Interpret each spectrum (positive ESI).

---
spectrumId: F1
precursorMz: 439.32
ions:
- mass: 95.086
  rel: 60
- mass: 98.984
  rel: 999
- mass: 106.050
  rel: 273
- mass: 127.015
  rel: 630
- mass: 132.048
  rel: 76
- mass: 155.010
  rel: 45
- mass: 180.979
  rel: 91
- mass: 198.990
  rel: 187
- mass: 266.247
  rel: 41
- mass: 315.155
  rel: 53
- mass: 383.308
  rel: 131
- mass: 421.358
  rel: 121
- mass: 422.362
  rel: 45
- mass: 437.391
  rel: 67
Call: Low-mass fragments fit 106.050 C3H8NO3+, 95.086 C7H11+. Formula: undetermined. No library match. It comes off at 18.0 min.

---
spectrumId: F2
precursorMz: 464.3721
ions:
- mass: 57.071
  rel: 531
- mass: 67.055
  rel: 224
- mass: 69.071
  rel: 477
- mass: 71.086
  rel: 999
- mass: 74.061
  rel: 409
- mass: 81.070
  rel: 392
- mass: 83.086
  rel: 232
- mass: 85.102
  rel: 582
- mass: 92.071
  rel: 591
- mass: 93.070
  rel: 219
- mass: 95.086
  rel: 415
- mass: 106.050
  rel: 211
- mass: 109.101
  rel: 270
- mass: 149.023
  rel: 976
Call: Low-mass fragments fit 109.101 C8H13+, 106.050 C3H8NO3+, 95.086 C7H11+, 93.070 C7H9+, 92.071 C3H10NO2+, 85.102 C6H13+, 83.086 C6H11+, 81.070 C6H9+, 74.061 C3H8NO+, 71.086 C5H11+, 69.071 C5H9+, 67.055 C5H7+, 57.071 C4H9+. Formula: undetermined. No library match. It comes off at 18.7 min.

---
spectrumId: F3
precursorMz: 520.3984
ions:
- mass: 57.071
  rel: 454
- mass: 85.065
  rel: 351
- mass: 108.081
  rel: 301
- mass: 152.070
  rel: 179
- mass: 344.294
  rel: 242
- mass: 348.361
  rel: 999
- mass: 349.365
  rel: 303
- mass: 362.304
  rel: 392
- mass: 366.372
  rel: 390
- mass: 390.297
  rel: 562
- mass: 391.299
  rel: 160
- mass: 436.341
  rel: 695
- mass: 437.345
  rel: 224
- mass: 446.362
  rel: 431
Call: Low-mass fragments fit 108.081 C7H10N+, 85.065 C5H9O+, 57.071 C4H9+. Formula: undetermined. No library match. It comes off at 18.6 min.

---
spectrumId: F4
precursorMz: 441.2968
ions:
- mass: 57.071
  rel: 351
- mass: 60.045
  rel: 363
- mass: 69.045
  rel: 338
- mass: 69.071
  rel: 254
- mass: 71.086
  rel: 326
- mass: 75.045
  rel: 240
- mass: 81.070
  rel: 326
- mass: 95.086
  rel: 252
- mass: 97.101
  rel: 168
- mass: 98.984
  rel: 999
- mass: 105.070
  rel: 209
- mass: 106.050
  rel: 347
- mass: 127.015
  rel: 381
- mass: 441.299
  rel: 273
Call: Low-mass fragments fit 106.050 C3H8NO3+, 105.070 C8H9+, 97.101 C7H13+, 95.086 C7H11+, 81.070 C6H9+, 75.045 C3H7O2+, 71.086 C5H11+, 69.071 C5H9+, 69.045 C3H5N2+, 60.045 C2H6NO+, 57.071 C4H9+. Formula: undetermined. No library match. It comes off at 18.8 min.

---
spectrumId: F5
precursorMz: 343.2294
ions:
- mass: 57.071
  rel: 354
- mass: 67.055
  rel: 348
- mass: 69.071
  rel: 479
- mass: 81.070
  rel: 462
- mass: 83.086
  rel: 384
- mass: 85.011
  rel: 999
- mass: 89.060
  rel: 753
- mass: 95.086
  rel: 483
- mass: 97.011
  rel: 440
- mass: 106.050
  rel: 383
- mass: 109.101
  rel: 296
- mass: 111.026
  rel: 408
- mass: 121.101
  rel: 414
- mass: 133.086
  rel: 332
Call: Low-mass fragments fit 133.086 C6H13O3+, 121.101 C9H13+, 109.101 C8H13+, 106.050 C3H8NO3+, 95.086 C7H11+, 89.060 C4H9O2+, 83.086 C6H11+, 81.070 C6H9+, 69.071 C5H9+, 67.055 C5H7+, 57.071 C4H9+. Possible markers: 133.086 (polyethylene glycol unit), 89.060 (polyethylene glycol unit). Formula: undetermined. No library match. It comes off at 16.9 min.

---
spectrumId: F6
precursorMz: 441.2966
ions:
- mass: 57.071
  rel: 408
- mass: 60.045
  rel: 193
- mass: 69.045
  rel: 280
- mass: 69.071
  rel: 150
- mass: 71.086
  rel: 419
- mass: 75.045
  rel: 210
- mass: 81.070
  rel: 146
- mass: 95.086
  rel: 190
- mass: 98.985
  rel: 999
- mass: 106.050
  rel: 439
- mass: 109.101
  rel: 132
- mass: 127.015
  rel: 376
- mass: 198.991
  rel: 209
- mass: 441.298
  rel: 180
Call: Low-mass fragments fit 109.101 C8H13+, 106.050 C3H8NO3+, 95.086 C7H11+, 81.070 C6H9+, 75.045 C3H7O2+, 71.086 C5H11+, 69.071 C5H9+, 69.045 C3H5N2+, 60.045 C2H6NO+, 57.071 C4H9+. Formula: undetermined. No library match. It comes off at 18.3 min.

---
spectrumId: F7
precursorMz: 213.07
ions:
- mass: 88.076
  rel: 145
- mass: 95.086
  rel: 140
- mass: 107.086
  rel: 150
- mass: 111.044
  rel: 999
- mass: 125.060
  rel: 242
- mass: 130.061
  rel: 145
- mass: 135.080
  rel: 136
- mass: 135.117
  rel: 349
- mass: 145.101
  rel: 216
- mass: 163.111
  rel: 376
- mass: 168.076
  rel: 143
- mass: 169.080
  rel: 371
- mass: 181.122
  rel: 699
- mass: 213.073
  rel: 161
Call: Low-mass fragments fit 111.044 C6H7O2+, 107.086 C8H11+, 95.086 C7H11+, 88.076 C4H10NO+. Formula: undetermined. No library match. It comes off at 16.5 min.

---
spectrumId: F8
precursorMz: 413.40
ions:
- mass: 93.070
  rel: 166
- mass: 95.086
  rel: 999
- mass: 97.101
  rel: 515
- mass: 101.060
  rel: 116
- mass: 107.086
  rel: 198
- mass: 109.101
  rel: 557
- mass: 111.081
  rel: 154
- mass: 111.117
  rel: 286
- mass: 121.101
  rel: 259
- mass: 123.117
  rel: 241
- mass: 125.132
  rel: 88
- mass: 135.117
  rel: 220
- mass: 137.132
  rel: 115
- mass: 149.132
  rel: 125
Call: Low-mass fragments fit 137.132 C10H17+, 135.117 C10H15+, 125.132 C9H17+, 123.117 C9H15+, 121.101 C9H13+, 111.117 C8H15+, 111.081 C7H11O+, 109.101 C8H13+, 107.086 C8H11+, 101.060 C5H9O2+, 97.101 C7H13+, 95.086 C7H11+, 93.070 C7H9+. Formula: undetermined. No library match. It comes off at 16.4 min.

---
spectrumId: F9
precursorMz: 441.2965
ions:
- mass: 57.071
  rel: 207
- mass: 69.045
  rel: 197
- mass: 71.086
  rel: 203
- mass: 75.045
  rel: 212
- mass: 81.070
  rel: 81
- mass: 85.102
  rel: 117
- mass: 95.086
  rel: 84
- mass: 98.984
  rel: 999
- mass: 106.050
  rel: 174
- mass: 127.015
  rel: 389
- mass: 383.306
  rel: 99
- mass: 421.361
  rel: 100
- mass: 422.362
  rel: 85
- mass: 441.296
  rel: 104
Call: Low-mass fragments fit 106.050 C3H8NO3+, 95.086 C7H11+, 85.102 C6H13+, 81.070 C6H9+, 75.045 C3H7O2+, 71.086 C5H11+, 69.045 C3H5N2+, 57.071 C4H9+. Formula: undetermined. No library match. It comes off at 17.1 min.

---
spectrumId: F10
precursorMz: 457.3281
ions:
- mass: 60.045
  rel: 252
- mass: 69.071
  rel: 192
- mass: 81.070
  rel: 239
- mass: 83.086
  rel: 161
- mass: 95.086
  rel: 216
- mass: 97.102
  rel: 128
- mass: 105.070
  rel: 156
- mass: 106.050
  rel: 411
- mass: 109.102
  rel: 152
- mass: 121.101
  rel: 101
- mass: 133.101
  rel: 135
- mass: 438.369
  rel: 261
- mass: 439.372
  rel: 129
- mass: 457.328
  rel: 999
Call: Low-mass fragments fit 133.101 C10H13+, 121.101 C9H13+, 109.102 C8H13+, 106.050 C3H8NO3+, 105.070 C8H9+, 97.102 C7H13+, 95.086 C7H11+, 83.086 C6H11+, 81.070 C6H9+, 69.071 C5H9+, 60.045 C2H6NO+. Formula: undetermined. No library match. It comes off at 18.8 min.

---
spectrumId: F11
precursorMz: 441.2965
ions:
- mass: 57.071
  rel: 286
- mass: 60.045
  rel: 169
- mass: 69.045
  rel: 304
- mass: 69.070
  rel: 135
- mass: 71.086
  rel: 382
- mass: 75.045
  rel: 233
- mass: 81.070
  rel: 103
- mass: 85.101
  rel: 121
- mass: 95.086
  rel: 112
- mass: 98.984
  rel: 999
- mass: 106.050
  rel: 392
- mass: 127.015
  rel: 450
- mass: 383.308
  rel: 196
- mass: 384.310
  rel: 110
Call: Low-mass fragments fit 106.050 C3H8NO3+, 95.086 C7H11+, 85.101 C6H13+, 81.070 C6H9+, 75.045 C3H7O2+, 71.086 C5H11+, 69.070 C5H9+, 69.045 C3H5N2+, 60.045 C2H6NO+, 57.071 C4H9+. Formula: undetermined. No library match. It comes off at 17.7 min.

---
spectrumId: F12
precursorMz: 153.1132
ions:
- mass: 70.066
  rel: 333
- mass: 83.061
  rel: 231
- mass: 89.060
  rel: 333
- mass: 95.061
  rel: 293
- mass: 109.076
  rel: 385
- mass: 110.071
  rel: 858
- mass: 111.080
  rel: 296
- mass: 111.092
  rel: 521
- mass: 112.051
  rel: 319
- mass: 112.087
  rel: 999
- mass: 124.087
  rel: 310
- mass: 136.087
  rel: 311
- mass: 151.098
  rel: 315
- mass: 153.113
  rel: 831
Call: Low-mass fragments fit 136.087 C7H10N3+, 124.087 C6H10N3+, 112.087 C5H10N3+, 111.092 C6H11N2+, 110.071 C5H8N3+, 109.076 C6H9N2+, 95.061 C5H7N2+, 83.061 C4H7N2+, 70.066 C4H8N+. Possible markers: 110.071 (histidine immonium), 70.066 (proline immonium). Formula: undetermined. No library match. It comes off at 18.2 min.

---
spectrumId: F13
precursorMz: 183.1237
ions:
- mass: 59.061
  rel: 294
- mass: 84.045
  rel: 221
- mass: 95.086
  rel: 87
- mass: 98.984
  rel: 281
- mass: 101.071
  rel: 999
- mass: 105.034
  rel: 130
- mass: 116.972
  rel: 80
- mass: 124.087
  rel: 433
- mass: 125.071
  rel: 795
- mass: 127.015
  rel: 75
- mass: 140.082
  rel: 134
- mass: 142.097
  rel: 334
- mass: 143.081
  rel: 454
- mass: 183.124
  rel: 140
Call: Low-mass fragments fit 125.071 C6H9N2O+, 124.087 C6H10N3+, 101.071 C4H9N2O+, 84.045 C4H6NO+, 59.061 C2H7N2+. Possible markers: 84.045 (glutamate or glutamine fragment). Formula: undetermined. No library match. It comes off at 16.9 min.

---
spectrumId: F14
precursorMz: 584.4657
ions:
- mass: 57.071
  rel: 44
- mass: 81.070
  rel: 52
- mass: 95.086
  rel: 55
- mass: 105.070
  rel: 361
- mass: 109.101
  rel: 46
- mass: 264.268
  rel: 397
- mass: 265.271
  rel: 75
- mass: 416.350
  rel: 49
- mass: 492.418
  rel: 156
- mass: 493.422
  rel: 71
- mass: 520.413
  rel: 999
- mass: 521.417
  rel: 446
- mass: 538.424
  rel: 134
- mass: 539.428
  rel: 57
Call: Low-mass fragments fit 105.070 C8H9+, 95.086 C7H11+, 81.070 C6H9+. Formula: undetermined. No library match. It comes off at 18.9 min.

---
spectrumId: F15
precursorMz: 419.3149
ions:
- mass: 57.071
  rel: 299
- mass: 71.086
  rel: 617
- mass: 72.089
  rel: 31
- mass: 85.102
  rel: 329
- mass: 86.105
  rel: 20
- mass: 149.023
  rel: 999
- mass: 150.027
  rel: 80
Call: Low-mass fragments fit 85.102 C6H13+, 71.086 C5H11+, 57.071 C4H9+. Formula: undetermined. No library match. It comes off at 17.7 min.

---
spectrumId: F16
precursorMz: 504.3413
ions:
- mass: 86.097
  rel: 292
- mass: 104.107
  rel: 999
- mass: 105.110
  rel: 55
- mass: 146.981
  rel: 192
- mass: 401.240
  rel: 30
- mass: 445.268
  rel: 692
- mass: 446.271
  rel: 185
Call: Low-mass fragments fit 104.107 C5H14NO+, 86.097 C5H12N+. Possible markers: 104.107 (choline). Formula: undetermined. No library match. It comes off at 16.5 min.

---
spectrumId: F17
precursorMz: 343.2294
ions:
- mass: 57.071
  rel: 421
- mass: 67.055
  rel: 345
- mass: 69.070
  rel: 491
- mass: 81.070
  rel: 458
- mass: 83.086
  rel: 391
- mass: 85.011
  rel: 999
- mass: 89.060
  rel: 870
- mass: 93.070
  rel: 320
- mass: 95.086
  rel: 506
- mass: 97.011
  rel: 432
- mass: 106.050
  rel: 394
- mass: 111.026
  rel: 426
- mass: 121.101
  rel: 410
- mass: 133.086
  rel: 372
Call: Low-mass fragments fit 133.086 C6H13O3+, 121.101 C9H13+, 106.050 C3H8NO3+, 95.086 C7H11+, 93.070 C7H9+, 89.060 C4H9O2+, 83.086 C6H11+, 81.070 C6H9+, 69.070 C5H9+, 67.055 C5H7+, 57.071 C4H9+. Possible markers: 133.086 (polyethylene glycol unit), 89.060 (polyethylene glycol unit). Formula: undetermined. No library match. It comes off at 17.3 min.

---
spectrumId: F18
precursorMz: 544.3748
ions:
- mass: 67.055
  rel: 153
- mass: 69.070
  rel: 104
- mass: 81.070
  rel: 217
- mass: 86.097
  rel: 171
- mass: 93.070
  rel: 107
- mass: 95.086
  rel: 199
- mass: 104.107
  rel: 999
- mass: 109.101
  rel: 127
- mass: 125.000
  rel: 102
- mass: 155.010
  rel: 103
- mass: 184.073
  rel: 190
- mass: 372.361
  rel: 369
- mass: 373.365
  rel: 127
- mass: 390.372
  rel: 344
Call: Low-mass fragments fit 109.101 C8H13+, 104.107 C5H14NO+, 95.086 C7H11+, 93.070 C7H9+, 86.097 C5H12N+, 81.070 C6H9+, 69.070 C5H9+, 67.055 C5H7+. Possible markers: 104.107 (choline). Formula: undetermined. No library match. It comes off at 16.6 min.

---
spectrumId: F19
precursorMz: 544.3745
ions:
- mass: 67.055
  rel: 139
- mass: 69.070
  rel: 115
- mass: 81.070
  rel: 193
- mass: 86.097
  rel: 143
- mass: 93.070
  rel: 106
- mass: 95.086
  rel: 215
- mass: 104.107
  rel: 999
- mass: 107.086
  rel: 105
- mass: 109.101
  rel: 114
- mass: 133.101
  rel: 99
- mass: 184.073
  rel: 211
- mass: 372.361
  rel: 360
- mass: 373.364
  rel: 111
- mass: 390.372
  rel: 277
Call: Low-mass fragments fit 133.101 C10H13+, 109.101 C8H13+, 107.086 C8H11+, 104.107 C5H14NO+, 95.086 C7H11+, 93.070 C7H9+, 86.097 C5H12N+, 81.070 C6H9+, 69.070 C5H9+, 67.055 C5H7+. Possible markers: 104.107 (choline). Formula: undetermined. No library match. It comes off at 17.3 min.

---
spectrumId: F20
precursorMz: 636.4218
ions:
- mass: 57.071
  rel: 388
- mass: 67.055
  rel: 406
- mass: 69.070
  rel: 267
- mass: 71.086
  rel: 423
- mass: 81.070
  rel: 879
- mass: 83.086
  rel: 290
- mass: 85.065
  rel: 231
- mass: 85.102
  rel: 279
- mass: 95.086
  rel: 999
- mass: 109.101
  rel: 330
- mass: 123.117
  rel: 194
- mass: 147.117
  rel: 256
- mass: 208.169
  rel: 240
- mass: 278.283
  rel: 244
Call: Low-mass fragments fit 123.117 C9H15+, 109.101 C8H13+, 95.086 C7H11+, 85.102 C6H13+, 85.065 C5H9O+, 83.086 C6H11+, 81.070 C6H9+, 71.086 C5H11+, 69.070 C5H9+, 67.055 C5H7+, 57.071 C4H9+. Formula: undetermined. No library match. It comes off at 17.4 min.

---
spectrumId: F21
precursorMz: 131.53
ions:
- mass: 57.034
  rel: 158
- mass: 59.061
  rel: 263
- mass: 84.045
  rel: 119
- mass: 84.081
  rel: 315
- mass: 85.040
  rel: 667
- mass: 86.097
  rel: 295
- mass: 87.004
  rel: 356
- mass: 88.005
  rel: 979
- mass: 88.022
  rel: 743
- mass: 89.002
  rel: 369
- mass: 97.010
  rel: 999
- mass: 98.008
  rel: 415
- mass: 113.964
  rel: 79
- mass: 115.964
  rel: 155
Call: Formula: undetermined. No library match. It comes off at 16.6 min.

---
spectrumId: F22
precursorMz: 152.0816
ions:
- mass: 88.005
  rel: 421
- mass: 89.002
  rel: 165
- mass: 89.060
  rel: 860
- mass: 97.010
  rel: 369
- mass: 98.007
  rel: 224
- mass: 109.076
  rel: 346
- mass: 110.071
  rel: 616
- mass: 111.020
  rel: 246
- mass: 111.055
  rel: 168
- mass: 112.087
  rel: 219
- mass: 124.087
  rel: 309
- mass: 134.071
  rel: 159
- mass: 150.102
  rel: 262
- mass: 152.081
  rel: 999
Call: Low-mass fragments fit 124.087 C6H10N3+, 112.087 C5H10N3+, 111.055 C5H7N2O+, 110.071 C5H8N3+, 109.076 C6H9N2+, 89.060 C4H9O2+. Possible markers: 110.071 (histidine immonium), 89.060 (polyethylene glycol unit). Formula: undetermined. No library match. It comes off at 17.2 min.

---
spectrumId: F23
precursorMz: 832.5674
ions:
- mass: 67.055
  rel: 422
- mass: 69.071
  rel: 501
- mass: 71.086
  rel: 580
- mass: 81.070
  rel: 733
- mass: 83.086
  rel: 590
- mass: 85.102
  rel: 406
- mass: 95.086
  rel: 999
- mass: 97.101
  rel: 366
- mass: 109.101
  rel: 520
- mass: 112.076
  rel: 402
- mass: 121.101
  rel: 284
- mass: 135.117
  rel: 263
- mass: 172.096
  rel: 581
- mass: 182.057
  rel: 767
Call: Low-mass fragments fit 135.117 C10H15+, 121.101 C9H13+, 112.076 C6H10NO+, 109.101 C8H13+, 97.101 C7H13+, 95.086 C7H11+, 85.102 C6H13+, 83.086 C6H11+, 81.070 C6H9+, 71.086 C5H11+, 69.071 C5H9+, 67.055 C5H7+. Formula: undetermined. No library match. It comes off at 16.8 min.

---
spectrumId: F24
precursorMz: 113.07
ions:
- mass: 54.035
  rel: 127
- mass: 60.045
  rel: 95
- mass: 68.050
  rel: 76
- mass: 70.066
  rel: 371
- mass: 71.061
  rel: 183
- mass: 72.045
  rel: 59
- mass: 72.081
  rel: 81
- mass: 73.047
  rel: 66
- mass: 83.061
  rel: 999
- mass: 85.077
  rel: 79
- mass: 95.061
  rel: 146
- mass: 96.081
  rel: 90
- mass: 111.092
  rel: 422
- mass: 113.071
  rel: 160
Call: Low-mass fragments fit 95.061 C5H7N2+, 85.077 C4H9N2+, 83.061 C4H7N2+, 72.045 C3H6NO+, 71.061 C3H7N2+, 70.066 C4H8N+, 68.050 C4H6N+, 60.045 C2H6NO+. Possible markers: 70.066 (proline immonium). Formula: undetermined. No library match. It comes off at 18.5 min.

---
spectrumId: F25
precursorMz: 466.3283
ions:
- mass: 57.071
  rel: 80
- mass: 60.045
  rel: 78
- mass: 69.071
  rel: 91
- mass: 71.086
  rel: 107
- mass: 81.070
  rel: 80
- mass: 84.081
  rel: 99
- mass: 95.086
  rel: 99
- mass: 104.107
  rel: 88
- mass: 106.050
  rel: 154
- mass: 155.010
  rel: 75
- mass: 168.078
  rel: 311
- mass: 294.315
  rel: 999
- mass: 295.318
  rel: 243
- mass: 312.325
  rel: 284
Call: Low-mass fragments fit 106.050 C3H8NO3+, 104.107 C5H14NO+, 95.086 C7H11+, 84.081 C5H10N+, 81.070 C6H9+, 71.086 C5H11+, 69.071 C5H9+, 60.045 C2H6NO+, 57.071 C4H9+. Formula: undetermined. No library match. It comes off at 16.8 min.

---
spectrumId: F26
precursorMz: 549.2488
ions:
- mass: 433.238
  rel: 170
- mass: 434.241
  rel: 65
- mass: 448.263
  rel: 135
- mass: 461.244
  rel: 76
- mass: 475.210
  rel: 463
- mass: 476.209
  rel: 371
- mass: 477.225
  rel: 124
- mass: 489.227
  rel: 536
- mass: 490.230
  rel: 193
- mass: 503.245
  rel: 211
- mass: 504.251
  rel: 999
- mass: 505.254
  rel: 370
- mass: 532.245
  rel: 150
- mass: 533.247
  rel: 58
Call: Formula: undetermined. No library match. It comes off at 18.3 min.

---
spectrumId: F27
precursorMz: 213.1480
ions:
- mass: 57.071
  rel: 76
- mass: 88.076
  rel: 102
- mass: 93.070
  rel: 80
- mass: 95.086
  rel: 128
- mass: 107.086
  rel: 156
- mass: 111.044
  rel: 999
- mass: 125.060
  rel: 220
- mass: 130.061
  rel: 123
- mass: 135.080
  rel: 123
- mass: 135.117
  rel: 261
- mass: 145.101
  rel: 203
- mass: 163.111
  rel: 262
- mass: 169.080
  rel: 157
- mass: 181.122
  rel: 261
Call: Low-mass fragments fit 135.117 C10H15+, 125.060 C7H9O2+, 111.044 C6H7O2+, 107.086 C8H11+, 95.086 C7H11+, 93.070 C7H9+, 57.071 C4H9+. Formula: undetermined. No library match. It comes off at 16.5 min.

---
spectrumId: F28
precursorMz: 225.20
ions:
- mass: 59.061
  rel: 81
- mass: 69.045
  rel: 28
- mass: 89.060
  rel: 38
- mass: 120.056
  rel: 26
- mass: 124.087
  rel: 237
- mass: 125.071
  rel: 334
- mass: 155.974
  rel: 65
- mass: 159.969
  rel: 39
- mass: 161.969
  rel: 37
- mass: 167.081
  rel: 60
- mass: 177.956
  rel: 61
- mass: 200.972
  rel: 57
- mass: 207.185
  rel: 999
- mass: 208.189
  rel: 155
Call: Formula: undetermined. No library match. It comes off at 18.3 min.

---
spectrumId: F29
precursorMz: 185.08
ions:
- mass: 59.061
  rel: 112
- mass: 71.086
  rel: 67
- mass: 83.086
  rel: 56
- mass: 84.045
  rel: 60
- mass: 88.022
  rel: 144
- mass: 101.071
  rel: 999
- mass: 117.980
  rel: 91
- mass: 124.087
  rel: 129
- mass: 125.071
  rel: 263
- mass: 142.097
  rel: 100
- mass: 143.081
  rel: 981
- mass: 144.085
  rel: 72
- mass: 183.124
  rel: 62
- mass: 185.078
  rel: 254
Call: Low-mass fragments fit 143.081 C6H11N2O2+, 125.071 C6H9N2O+, 124.087 C6H10N3+, 83.086 C6H11+, 71.086 C5H11+, 59.061 C2H7N2+. Formula: undetermined. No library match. It comes off at 16.4 min.

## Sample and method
Organism or sample type: Nostoc punctiforme
Mass spectrometer: Q Exactive
Preparation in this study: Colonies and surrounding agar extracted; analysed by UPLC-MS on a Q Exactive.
Genotype: wild type
Extract: colony and surrounding agar
Medium: BG110 agar (no nitrogen)
Strain: ATCC 29133 (PCC 73102)
Data set: Nostoc punctiforme ATCC 29133
